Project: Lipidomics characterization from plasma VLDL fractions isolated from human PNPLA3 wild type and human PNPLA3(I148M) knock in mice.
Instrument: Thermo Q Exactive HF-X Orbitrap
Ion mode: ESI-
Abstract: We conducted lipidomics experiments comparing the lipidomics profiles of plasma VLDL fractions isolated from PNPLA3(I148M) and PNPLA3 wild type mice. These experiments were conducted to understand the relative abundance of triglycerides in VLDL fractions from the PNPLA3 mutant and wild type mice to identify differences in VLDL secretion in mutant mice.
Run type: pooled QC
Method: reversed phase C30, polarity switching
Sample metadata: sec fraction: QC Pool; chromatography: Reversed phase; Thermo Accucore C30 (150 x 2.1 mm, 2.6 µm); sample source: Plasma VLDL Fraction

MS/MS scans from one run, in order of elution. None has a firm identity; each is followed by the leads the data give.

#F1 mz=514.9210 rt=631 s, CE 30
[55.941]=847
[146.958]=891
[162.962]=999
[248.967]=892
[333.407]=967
Reads as inorganic or metal-containing ion.

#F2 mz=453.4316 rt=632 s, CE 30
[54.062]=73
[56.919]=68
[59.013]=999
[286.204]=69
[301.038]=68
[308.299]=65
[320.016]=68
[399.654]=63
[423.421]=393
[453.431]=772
Best ion formula, uncertain: C29H57O3-.

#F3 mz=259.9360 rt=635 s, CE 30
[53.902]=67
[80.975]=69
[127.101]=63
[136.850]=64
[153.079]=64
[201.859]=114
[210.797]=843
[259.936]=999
Reads as inorganic or metal-containing ion.

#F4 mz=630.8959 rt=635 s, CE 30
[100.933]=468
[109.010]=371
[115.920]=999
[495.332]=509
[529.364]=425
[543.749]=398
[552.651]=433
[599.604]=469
Reads as inorganic or metal-containing ion.

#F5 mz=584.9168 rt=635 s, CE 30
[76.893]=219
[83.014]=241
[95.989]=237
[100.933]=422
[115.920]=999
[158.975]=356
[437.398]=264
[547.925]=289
Reads as inorganic or metal-containing ion.

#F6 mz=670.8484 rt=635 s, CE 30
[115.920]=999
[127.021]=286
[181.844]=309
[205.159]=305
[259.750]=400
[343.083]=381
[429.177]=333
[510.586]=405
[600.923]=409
Reads as inorganic or metal-containing ion.

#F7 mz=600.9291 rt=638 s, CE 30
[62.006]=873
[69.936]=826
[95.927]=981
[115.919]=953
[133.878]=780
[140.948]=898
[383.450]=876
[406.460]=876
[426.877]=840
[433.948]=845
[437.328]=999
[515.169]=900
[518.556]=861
Reads as inorganic or metal-containing ion.

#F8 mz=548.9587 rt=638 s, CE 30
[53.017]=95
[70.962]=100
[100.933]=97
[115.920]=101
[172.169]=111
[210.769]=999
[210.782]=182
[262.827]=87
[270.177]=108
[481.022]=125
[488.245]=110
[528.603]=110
Reads as inorganic or metal-containing ion.

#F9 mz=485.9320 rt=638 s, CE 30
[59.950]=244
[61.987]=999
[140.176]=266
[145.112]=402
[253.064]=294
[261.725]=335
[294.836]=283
Reads as inorganic or metal-containing ion.

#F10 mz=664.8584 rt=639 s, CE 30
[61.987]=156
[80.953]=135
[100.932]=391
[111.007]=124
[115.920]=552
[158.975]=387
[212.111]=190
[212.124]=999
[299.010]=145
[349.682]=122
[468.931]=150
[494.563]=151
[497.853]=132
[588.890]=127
Reads as inorganic or metal-containing ion.

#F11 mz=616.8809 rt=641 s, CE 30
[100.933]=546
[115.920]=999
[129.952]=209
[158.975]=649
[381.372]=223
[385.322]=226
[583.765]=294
Reads as inorganic or metal-containing ion.

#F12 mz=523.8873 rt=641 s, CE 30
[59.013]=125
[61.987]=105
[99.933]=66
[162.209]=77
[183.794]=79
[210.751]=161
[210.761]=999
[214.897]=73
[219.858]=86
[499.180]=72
Reads as inorganic or metal-containing ion.

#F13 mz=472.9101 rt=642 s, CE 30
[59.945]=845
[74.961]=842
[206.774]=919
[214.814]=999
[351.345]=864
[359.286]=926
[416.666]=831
Reads as inorganic or metal-containing ion. The spectrum may be mixed.

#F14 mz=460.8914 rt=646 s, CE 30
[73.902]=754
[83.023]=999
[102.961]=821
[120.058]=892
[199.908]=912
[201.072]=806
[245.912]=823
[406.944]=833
Reads as inorganic or metal-containing ion.

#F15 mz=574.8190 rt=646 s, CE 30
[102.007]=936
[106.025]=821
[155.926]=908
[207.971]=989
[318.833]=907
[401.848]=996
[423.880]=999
Reads as inorganic or metal-containing ion.

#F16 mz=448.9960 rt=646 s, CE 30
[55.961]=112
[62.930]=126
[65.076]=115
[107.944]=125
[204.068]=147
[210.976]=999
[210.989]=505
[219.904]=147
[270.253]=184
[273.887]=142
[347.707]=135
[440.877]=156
Reads as inorganic or metal-containing ion.

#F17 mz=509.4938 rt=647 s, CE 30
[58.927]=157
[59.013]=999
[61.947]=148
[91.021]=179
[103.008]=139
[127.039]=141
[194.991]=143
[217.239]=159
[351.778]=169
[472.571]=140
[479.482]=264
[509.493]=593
Precursor loses CH2O to 479.482.

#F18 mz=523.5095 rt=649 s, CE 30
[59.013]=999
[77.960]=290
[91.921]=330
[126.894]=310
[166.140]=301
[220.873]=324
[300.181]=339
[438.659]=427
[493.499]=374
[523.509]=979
Reads as inorganic or metal-containing ion.

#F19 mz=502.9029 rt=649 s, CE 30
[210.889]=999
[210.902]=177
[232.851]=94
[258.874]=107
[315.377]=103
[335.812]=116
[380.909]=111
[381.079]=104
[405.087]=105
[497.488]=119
Reads as inorganic or metal-containing ion.

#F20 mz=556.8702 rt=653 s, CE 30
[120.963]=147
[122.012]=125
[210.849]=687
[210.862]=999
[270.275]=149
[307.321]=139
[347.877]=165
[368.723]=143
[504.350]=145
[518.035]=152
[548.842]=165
Reads as inorganic or metal-containing ion.

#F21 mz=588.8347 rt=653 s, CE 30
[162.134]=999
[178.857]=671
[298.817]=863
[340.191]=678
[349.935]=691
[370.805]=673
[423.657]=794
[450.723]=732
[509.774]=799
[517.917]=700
Reads as inorganic or metal-containing ion.

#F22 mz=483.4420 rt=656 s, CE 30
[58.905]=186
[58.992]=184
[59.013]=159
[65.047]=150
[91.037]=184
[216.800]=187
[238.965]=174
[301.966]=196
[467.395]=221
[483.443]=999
Best ion formula, uncertain: C30H59O4-. Much of the strong signal is not assigned to this ion. The spectrum may be mixed.

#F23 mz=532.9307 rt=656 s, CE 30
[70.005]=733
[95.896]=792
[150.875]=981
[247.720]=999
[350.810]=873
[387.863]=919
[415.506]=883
Reads as inorganic or metal-containing ion.

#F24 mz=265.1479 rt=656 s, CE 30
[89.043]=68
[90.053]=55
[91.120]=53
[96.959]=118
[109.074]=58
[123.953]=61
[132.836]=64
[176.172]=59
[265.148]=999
Best ion formula, uncertain: C12H25O4S-.

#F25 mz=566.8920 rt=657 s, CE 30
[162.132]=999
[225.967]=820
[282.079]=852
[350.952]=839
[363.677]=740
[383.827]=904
Reads as inorganic or metal-containing ion.

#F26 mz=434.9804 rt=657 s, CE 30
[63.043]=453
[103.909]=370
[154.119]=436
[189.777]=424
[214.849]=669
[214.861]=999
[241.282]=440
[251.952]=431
Reads as inorganic or metal-containing ion.

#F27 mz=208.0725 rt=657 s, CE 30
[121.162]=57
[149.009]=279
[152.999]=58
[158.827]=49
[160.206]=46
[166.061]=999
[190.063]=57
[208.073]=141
Precursor loses C2H2O to 166.061. Formula candidates: C9H10N3O3-, score 0.57. Top candidate: [M-H]- of C9H11N3O3.

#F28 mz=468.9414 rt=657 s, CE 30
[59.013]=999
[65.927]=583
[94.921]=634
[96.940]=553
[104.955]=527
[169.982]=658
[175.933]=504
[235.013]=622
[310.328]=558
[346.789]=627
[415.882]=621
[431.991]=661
Reads as inorganic or metal-containing ion.

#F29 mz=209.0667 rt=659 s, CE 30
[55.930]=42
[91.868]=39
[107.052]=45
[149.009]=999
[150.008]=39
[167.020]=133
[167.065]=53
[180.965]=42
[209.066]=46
Best ion formula, uncertain: C7H13O7-.
Peaks: 149.009 C4H5O6- loss of C3H8O; 167.020 C4H7O7- loss of C3H6; 209.066 precursor
